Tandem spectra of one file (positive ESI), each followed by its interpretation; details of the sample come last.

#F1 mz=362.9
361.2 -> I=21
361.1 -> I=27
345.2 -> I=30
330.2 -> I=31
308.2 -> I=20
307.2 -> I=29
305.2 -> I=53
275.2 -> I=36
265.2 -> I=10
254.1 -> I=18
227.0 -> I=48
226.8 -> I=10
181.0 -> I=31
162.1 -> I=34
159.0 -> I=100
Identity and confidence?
Likely inorganic or metal-containing ion. This scan alone may not settle the call. Estimated probability 0.76. Retention 687 s.

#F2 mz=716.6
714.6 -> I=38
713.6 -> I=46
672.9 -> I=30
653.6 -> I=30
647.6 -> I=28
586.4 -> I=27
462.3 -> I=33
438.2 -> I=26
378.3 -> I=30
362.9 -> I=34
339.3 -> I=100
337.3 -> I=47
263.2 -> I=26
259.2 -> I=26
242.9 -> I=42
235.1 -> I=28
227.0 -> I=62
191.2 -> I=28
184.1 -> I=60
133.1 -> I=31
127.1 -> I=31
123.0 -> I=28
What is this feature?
Ion formula probably C40H79NO7P+. This scan alone may not settle the call. Retention 697 s.

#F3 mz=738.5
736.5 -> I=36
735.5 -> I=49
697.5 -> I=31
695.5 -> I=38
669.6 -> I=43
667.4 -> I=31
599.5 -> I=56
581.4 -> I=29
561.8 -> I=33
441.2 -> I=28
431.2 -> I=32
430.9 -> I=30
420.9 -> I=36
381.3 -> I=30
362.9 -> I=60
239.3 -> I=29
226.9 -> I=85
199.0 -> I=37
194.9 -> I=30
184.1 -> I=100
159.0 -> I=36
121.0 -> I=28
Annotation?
Ion formula probably C40H78NNaO7P+. Another ion of the same compound would help confirm this. Retention 774 s.

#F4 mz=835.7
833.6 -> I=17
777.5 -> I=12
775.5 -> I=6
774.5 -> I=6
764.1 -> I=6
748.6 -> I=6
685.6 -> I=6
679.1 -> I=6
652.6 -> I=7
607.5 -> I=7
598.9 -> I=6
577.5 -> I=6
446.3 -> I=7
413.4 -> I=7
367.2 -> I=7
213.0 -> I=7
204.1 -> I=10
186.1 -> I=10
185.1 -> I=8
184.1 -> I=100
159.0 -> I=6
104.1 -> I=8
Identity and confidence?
A weak lead: PC 38:0, C46H92NO8P, [M+NH4]+. Estimated probability 0.57. Retention 801 s.

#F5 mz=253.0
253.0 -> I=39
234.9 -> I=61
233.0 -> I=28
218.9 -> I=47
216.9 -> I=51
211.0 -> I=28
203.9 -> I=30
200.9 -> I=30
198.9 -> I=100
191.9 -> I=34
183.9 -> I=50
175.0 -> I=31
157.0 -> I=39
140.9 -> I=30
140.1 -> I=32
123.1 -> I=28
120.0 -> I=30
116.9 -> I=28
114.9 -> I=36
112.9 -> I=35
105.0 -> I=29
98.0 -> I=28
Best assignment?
Likely inorganic or metal-containing ion. Estimated probability 0.65. Retention 812 s.

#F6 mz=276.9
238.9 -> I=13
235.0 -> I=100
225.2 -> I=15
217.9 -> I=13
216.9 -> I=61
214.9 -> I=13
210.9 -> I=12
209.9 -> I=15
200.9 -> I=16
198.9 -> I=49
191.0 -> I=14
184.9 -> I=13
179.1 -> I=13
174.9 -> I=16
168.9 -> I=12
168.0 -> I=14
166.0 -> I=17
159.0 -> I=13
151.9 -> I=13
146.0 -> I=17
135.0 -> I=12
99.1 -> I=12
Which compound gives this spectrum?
Likely inorganic or metal-containing ion. Estimated probability 0.65. Retention 819 s.

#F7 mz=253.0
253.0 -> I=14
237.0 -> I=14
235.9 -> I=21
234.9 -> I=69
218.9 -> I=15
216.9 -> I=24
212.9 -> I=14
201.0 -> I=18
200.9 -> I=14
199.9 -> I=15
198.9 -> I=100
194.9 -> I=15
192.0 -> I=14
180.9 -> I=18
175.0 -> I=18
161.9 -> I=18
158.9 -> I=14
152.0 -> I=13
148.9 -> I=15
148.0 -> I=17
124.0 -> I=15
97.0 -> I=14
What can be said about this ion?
Likely inorganic or metal-containing ion. Estimated probability 0.65. Retention 825 s.

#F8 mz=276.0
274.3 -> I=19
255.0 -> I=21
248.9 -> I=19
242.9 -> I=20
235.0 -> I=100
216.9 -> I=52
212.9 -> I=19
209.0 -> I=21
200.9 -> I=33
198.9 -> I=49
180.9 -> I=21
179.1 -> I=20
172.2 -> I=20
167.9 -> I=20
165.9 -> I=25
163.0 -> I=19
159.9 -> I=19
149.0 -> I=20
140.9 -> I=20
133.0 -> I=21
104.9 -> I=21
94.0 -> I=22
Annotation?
Likely inorganic or metal-containing ion. Estimated probability 0.65. Retention 834 s.

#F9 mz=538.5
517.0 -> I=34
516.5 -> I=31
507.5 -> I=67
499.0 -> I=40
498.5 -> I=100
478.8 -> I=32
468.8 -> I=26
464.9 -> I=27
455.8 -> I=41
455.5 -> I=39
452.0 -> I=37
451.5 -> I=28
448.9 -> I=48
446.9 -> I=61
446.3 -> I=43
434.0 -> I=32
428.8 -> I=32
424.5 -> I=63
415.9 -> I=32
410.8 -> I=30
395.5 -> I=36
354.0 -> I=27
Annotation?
Likely inorganic or metal-containing ion. Estimated probability 0.65. Retention 836 s.

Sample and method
Species named by the depositors: Bryozoan and Tunicates
Instrument: maXis
Study design: Extracts of bryozoan and tunicate invertebrates from a reef were profiled by UPLC-MS/MS for molecular networking.
Preparation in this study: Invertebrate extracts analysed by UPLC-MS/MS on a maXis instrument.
Material: invertebrate extract (bryozoan or tunicate)
Method: UPLC-MS/MS, maXis
Project: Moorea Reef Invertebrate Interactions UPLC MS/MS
